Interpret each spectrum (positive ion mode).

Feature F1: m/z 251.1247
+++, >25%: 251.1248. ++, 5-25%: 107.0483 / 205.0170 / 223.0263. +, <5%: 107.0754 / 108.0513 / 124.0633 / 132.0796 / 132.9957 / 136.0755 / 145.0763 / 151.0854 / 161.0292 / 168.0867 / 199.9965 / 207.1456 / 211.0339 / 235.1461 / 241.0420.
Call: Ion formula C12H20NaO4+; adduct and structure open. This ion alone may not settle the call. Retention 2.7 min.

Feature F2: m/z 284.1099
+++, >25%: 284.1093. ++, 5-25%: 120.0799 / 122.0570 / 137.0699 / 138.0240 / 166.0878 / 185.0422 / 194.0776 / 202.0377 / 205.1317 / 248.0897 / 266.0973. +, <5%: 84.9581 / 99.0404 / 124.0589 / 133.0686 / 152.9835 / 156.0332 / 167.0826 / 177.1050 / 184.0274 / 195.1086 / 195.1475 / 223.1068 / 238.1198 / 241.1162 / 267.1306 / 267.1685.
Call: Tentative composition C11H19NNaO6+. This ion alone may not settle the call. Retention 0.5 min.

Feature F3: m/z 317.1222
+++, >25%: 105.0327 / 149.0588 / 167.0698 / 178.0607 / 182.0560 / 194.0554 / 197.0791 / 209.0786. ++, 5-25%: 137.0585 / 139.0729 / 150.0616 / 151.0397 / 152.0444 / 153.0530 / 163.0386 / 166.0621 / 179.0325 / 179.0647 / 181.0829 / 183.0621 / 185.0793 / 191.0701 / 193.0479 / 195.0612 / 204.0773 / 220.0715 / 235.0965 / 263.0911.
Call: C14H21O8+; most likely C14H20O8 as [M+H]+. No structure assigned. A better scan would help confirm this. (p = 0.78). Retention 2.6 min.
Fragment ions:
  105.0327 = C7H5O+
  137.0585 = C8H9O2+
  139.0729 = C8H11O2+
  149.0588 = C9H9O2+
  153.0530 = C8H9O3+
  163.0386 = C9H7O3+
  167.0698 = C9H11O3+
  181.0829 = C10H13O3+
  185.0793 = C9H13O4+
  191.0701 = C11H11O3+
  197.0791 = C10H13O4+
  209.0786 = C11H13O4+
  235.0965 = C13H15O4+
  263.0911 = C14H15O5+

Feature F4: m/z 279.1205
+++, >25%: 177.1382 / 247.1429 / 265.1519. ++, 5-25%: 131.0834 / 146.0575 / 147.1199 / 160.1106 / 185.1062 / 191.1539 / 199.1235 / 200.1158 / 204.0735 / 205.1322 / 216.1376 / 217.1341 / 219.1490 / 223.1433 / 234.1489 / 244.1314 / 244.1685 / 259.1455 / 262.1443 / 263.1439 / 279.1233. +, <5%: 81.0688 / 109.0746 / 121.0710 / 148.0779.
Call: Tentative composition C13H20NaO5+. This ion alone may not settle the call. Some main peaks are unassigned, so the spectrum may be mixed. Retention 2.8 min.

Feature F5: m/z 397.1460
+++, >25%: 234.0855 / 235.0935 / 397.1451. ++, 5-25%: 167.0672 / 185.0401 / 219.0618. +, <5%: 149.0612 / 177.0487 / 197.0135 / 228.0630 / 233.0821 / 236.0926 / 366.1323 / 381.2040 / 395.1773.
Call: Tentatively Dihydrosyringin, COc1cc(CCCO)cc(OC)c1OC1OC(CO)C(O)C(O)C1O or a related isomer (C17H26O9, [M+Na]+). (p = 0.52). Retention 2.5 min.
Fragment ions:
  185.0401 = C6H10NaO5+
  219.0618 = C10H12NaO4+
  397.1451 = C17H26NaO9+ precursor
Chance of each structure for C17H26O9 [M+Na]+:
  52% Dihydrosyringin, COc1cc(CCCO)cc(OC)c1OC1OC(CO)C(O)C(O)C1O
  48% other

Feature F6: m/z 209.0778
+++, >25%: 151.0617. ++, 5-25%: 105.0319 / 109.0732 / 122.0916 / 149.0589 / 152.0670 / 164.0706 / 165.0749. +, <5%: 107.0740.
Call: Tentative composition C11H13O4+. Some main peaks are unassigned, so the spectrum may be mixed. Retention 2.7 min.

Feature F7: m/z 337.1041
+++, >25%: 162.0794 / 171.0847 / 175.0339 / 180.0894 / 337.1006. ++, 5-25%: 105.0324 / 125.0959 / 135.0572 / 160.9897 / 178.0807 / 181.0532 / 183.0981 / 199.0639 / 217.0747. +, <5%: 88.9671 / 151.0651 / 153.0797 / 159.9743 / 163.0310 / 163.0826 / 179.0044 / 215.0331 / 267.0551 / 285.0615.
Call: Tentative composition C18H18NaO5+. This ion alone may not settle the call. Some main peaks are unassigned, so the spectrum may be mixed. Retention 1.1 min.

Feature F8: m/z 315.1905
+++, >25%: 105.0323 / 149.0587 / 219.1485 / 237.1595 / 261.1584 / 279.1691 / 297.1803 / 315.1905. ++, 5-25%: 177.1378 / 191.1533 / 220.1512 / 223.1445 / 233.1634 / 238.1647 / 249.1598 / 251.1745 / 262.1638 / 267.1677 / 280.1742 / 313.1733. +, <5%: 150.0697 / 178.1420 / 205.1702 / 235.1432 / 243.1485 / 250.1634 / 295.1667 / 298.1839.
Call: C15H27N2O5+; most likely C15H26N2O5 as [M+H]+. No structure assigned. A better scan would help confirm this. (p = 0.80). Retention 2.2 min.
Fragment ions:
  105.0323 = C7H5O+
  149.0587 = C9H9O2+
  177.1378 = C11H17N2+
  191.1533 = C12H19N2+
  205.1702 = C13H21N2+
  219.1485 = C13H19N2O+
  233.1634 = C14H21N2O+
  235.1432 = C13H19N2O2+
  237.1595 = C13H21N2O2+
  243.1485 = C15H19N2O+
  249.1598 = C14H21N2O2+
  251.1745 = C14H23N2O2+
  261.1584 = C15H21N2O2+
  267.1677 = C14H23N2O3+
  279.1691 = C15H23N2O3+
  297.1803 = C15H25N2O4+
  315.1905 = C15H27N2O5+ precursor

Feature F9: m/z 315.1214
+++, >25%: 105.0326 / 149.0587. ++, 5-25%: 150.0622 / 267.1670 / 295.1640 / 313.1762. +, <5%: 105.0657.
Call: [M+H]+ of C18H18O5, probably Diethylene glycol dibenzoate, O=C(OCCOCCOC(=O)c1ccccc1)c1ccccc1. A better scan would help confirm this. (p = 0.83). Retention 2.0 min.
Fragment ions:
  105.0326 = C7H5O+ benzoyl
  149.0587 = C9H9O2+ (piece *CCOC(=O)c1ccccc1)
Chance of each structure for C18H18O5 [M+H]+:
  83% Diethylene glycol dibenzoate, O=C(OCCOCCOC(=O)c1ccccc1)c1ccccc1
  17% other

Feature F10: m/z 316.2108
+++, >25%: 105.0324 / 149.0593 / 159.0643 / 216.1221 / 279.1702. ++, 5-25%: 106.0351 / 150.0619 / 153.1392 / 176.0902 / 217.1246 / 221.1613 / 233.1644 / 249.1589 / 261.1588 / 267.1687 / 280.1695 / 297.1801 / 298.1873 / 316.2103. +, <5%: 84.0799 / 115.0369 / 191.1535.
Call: Tentatively COC(=O)CCC(=O)OCCN1C(C)(C)CC(O)CC1(C)C (C16H29NO5, [M+H]+). A better scan would help confirm this. (p = 0.54). Retention 1.6 min.
Fragment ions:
  84.0799 = C5H10N+
  105.0324 = C7H5O+
  115.0369 = C5H7O3+
  149.0593 = C9H9O2+
  159.0643 = C7H11O4+
  176.0902 = C7H14NO4+
  216.1221 = C10H18NO4+
  316.2103 = C16H30NO5+ precursor
Chance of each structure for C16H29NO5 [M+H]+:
  54% COC(=O)CCC(=O)OCCN1C(C)(C)CC(O)CC1(C)C
  5% C=C(CC(=O)OC)OOCCN1C(C)(C)CC(O)CC1(C)C
  3% COC(=O)CCC(=O)OCCN1C(C)(C)CCC(O)C1(C)C
  38% other

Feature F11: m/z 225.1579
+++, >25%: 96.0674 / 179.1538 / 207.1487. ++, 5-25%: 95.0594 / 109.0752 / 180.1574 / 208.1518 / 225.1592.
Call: Tentatively 8-(1-methylimidazol-2-yl)octanoic acid, Cn1ccnc1CCCCCCCC(=O)O (C12H20N2O2, [M+H]+). Class: Fatty Acyls. (p = 0.50). Retention 2.8 min.
Fragment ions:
  95.0594 = C5H7N2+
  109.0752 = C6H9N2+
  179.1538 = C11H19N2+
  207.1487 = C12H19N2O+
  225.1592 = C12H21N2O2+ precursor
Chance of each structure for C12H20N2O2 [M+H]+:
  50% 8-(1-methylimidazol-2-yl)octanoic acid, Cn1ccnc1CCCCCCCC(=O)O
  50% other

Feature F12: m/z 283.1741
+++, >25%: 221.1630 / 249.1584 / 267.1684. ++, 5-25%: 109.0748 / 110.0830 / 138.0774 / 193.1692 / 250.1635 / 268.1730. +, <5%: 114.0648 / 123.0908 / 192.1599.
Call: Tentative composition C12H27O7+. This ion alone may not settle the call. Some main peaks are unassigned, so the spectrum may be mixed. Retention 2.3 min.

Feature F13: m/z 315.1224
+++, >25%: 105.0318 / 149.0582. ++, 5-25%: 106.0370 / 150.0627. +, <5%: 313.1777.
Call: Tentatively Diethylene glycol dibenzoate, O=C(OCCOCCOC(=O)c1ccccc1)c1ccccc1 (C18H18O5, [M+H]+). (p = 0.69). Retention 1.5 min.
Fragment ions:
  105.0318 = C7H5O+
  149.0582 = C9H9O2+
Chance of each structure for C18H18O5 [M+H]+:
  69% Diethylene glycol dibenzoate, O=C(OCCOCCOC(=O)c1ccccc1)c1ccccc1
  31% other

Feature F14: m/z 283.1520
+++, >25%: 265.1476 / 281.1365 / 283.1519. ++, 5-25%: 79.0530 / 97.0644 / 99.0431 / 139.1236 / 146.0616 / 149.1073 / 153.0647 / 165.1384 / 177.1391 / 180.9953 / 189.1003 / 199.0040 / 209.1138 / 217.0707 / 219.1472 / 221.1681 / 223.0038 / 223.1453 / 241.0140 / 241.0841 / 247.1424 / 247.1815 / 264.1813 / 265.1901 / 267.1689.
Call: Tentative composition C13H24NaO5+. A better scan would help confirm this. Retention 2.7 min.

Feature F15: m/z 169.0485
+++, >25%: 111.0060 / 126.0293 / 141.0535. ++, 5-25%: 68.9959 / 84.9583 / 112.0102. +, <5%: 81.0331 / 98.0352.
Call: Tentatively 2,6-Dimethoxyquinone, COC1=CC(=O)C=C(OC)C1=O (C8H8O4, [M+H]+). Class: Organooxygen compounds. (p = 0.60). Retention 2.0 min.
Fragment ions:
  68.9959 = C3HO2+
  81.0331 = C5H5O+
  111.0060 = C5H3O3+
  141.0535 = C7H9O3+
Chance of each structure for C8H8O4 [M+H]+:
  60% 2,6-Dimethoxyquinone, COC1=CC(=O)C=C(OC)C1=O
  14% 2,5-Dimethoxy-1,4-benzoquinone, COC1=CC(=O)C(OC)=CC1=O
  5% 4,5-dimethoxycyclohexa-3,5-diene-1,2-dione, COC1=CC(=O)C(=O)C=C1OC
  4% 3,5-dimethoxycyclohexa-3,5-diene-1,2-dione, COC1=CC(=O)C(=O)C(OC)=C1
  17% other

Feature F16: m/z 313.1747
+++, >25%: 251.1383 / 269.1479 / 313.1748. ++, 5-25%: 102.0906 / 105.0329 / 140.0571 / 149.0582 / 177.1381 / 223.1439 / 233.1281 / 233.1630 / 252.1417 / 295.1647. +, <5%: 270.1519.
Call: Tentative composition C15H25N2O5+. A better scan would help confirm this. (p = 0.84). Retention 2.5 min.
Fragment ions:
  102.0906 = C5H12NO+
  105.0329 = C7H5O+
  149.0582 = C9H9O2+
  177.1381 = C11H17N2+
  223.1439 = C12H19N2O2+
  233.1281 = C13H17N2O2+
  233.1630 = C14H21N2O+
  251.1383 = C13H19N2O3+
  269.1479 = C13H21N2O4+
  295.1647 = C15H23N2O4+
  313.1748 = C15H25N2O5+ precursor

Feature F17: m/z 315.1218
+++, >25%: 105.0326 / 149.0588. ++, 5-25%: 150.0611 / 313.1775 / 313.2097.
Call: [M+H]+ of C18H18O5, probably Diethylene glycol dibenzoate, O=C(OCCOCCOC(=O)c1ccccc1)c1ccccc1. A better scan would help confirm this. (p = 0.82). Retention 0.7 min.
Fragment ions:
  105.0326 = C7H5O+ benzoyl
  149.0588 = C9H9O2+ (piece *CCOC(=O)c1ccccc1)
Chance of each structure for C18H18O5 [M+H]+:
  82% Diethylene glycol dibenzoate, O=C(OCCOCCOC(=O)c1ccccc1)c1ccccc1
  18% other

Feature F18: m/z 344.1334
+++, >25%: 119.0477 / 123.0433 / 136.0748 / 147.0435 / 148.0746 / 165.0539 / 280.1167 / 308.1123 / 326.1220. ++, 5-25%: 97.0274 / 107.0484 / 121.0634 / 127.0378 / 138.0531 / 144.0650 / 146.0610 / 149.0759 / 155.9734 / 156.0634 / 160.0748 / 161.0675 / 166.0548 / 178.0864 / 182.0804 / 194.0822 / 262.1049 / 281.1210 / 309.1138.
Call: [M+H]+ of C15H21NO8; probably N-Fructosyl tyrosine, O=C(O)C(Cc1ccc(O)cc1)NCC1(O)OC(CO)C(O)C1O or a near isomer. Class: Carboxylic acids and derivatives. (p = 0.81). Retention 0.3 min.
Fragment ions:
  97.0274 = C5H5O2+
  107.0484 = C7H7O+
  119.0477 = C8H7O+
  121.0634 = C8H9O+
  123.0433 = C7H7O2+
  127.0378 = C6H7O3+
  136.0748 = C8H10NO+
  138.0531 = C7H8NO2+
  144.0650 = C6H10NO3+
  147.0435 = C9H7O2+
  148.0746 = C9H10NO+
  156.0634 = C7H10NO3+
  160.0748 = C10H10NO+
  165.0539 = C9H9O3+
  178.0864 = C10H12NO2+
  182.0804 = C9H12NO3+
  262.1049 = C14H16NO4+
  280.1167 = C14H18NO5+
  308.1123 = C15H18NO6+
  326.1220 = C15H20NO7+
Chance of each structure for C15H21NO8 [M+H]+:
  16% N-(1-deoxy-fructopyranos-1-yl)-tyrosine betaine, O=C(O)C(Cc1ccc(O)cc1)NCC1(O)OCC(O)C(O)C1O
  16% N-Fructosyl tyrosine, O=C(O)C(Cc1ccc(O)cc1)NCC1(O)OC(CO)C(O)C1O
  4% O=C(O)C(Cc1ccc(O)cc1)NCC(=O)C(O)C(O)C(O)CO
  64% other

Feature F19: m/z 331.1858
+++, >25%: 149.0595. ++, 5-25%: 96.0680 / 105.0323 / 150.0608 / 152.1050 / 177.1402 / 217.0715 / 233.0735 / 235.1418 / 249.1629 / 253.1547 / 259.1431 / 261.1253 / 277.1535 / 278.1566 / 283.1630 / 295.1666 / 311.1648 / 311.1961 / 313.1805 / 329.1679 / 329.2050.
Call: Neutral losses: 3 H2O to 277.1535. Tentative formulas, best first: C15H27N2O6+, score 0.08. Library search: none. Retention 1.2 min.

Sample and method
Sample origin: Homo sapiens
MS platform: maXis
This injection: method: C18 RP-UHPLC, positive, Bruker maXis Impact; clinical group: pregnant; treatment: before probiotic supplement; material: rectal swab
Title: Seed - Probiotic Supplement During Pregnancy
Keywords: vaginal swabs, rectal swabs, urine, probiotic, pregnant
